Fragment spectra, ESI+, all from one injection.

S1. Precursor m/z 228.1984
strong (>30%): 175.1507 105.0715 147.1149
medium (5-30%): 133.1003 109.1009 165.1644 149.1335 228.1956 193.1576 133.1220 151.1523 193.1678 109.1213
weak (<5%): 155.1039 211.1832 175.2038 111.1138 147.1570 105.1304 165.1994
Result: Low-mass fragments fit 165.1644 C12H21+. Elutes at 5.5 min.

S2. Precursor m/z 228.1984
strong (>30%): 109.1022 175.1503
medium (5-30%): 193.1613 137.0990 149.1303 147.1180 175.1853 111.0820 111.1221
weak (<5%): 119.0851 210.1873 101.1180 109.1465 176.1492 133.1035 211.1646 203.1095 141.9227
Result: Neutral losses: H2O + NH3 to 193.1613. Low-mass fragments fit 109.1022 C8H13+. Elutes at 3.2 min.

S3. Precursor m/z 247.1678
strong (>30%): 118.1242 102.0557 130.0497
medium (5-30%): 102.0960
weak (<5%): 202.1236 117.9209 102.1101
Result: Neutral losses: C5H7NO3 to 118.1242. Low-mass fragments fit 102.0557 C4H8NO2+. Elutes at 2.3 min.

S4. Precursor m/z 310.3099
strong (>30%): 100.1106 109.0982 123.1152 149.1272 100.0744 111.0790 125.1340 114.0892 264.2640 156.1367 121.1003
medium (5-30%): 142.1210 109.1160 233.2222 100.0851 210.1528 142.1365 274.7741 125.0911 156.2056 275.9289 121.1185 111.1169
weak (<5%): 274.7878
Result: Ion formula C20H40NO+; adduct and structure open. This scan alone may not settle the call. Much of the strong signal is not assigned to this ion. Elutes at 5.6 min.

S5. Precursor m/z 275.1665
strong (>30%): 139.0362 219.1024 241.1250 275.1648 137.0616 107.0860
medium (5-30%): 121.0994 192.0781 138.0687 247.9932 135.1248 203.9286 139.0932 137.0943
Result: Neutral losses: C4H8 to 219.1024. Low-mass fragments fit 107.0860 C8H11+. Elutes at 3.2 min.

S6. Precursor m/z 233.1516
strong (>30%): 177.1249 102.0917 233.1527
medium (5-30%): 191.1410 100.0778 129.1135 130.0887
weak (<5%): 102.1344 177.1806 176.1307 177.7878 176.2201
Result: Neutral losses: C2H2O to 191.1410. Low-mass fragments fit 102.0917 C5H12NO+. Elutes at 1.7 min.

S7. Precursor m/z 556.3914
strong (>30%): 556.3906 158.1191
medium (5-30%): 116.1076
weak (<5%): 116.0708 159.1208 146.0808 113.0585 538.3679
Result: Low-mass fragments fit 116.1076 C6H14NO+, 116.0708 C5H10NO2+. Elutes at 2.9 min.

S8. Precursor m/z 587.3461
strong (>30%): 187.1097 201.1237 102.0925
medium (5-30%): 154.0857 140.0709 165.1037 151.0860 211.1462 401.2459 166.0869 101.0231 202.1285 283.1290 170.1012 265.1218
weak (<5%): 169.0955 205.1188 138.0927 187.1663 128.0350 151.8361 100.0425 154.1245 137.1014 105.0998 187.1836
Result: [M+H]+ of C26H46N6O9, probably desmethylenylnocardamine, O=C1CCC(=O)N(O)CCCCCNC(=O)CCC(=O)N(O)CCCCNC(=O)CCC(=O)N(O)CCCCCN1. This scan alone may not settle the call. Elutes at 1.8 min.
Fragment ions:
401.2459 = C16H37N2O9+
265.1218 = C18H17O2+
211.1462 = C16H19+
201.1237 = C9H17N2O3+
187.1097 = C11H13N3+•
166.0869 = C9H12NO2+
154.0857 = C8H12NO2+
151.0860 = C8H11N2O+
140.0709 = C7H10NO2+
101.0231 = C4H5O3+
Possible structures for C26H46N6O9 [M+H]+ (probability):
desmethylenylnocardamine, O=C1CCC(=O)N(O)CCCCCNC(=O)CCC(=O)N(O)CCCCNC(=O)CCC(=O)N(O)CCCCCN1 (0.85)
other (0.15)

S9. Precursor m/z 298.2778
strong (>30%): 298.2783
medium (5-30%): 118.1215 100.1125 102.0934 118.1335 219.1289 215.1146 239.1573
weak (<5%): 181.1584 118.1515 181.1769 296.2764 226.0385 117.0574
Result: No confident match or formula. Elutes at 3.9 min.

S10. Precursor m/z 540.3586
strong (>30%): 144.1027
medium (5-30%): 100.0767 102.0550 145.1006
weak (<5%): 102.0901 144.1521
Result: Low-mass fragments fit 145.1006 C11H13+, 144.1027 C7H14NO2+, 102.0550 C4H8NO2+. Elutes at 2.9 min.

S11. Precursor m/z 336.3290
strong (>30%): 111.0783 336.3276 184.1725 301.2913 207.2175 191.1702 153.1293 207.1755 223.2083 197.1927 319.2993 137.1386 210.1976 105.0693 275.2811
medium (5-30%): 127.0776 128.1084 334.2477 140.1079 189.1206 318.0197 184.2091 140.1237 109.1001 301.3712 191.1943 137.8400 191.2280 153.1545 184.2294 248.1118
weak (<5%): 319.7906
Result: Neutral losses: NH3 to 319.2993, H2O + NH3 to 301.2913. Low-mass fragments fit 140.1079 C8H14NO+, 105.0693 C8H9+. Elutes at 4.9 min.

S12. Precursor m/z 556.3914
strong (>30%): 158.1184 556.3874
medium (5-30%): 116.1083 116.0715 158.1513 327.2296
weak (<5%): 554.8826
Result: Low-mass fragments fit 158.1184 C8H16NO2+, 116.0715 C5H10NO2+. Elutes at 3.4 min.

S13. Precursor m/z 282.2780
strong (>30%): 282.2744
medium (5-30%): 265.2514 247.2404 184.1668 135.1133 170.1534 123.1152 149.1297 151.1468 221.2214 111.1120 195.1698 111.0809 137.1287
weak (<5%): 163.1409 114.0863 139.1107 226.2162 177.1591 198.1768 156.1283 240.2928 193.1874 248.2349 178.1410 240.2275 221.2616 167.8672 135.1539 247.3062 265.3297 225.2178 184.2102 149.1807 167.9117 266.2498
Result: Neutral losses: NH3 to 265.2514, H2O + NH3 to 247.2404. Low-mass fragments fit 111.0809 C7H11O+. Elutes at 5.2 min.

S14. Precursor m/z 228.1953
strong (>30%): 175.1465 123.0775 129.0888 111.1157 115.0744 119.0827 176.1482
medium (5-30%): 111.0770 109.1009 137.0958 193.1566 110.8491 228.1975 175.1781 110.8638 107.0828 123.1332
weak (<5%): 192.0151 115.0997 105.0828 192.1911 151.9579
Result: Ion formula probably C13H26NO2+. Much of the strong signal is not assigned to this ion. Elutes at 6.2 min.

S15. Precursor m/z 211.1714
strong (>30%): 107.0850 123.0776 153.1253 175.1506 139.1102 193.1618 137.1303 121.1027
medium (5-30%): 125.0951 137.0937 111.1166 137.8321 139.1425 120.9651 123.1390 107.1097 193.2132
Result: Unknown. Elutes at 3.3 min.

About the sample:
Organism: Salinispora mooreana
Mass spectrometer: 6520 Quadrupole Time-of-Flight LC/MS
Study design: Twenty-one Salinispora strains were grown in A1 medium in triplicate and extracted with ethyl acetate after 7 and 12 days of culture. The study profiles chemical diversity (chemotyping) across species and strains, with medium blanks as controls.
Setting: isolation site: Palau
Medium: A1 medium
Time: day 7
Extract: ethyl acetate
Strain: CNS_237
Data set: Salinispora chemotyping project
Tags: salinispora
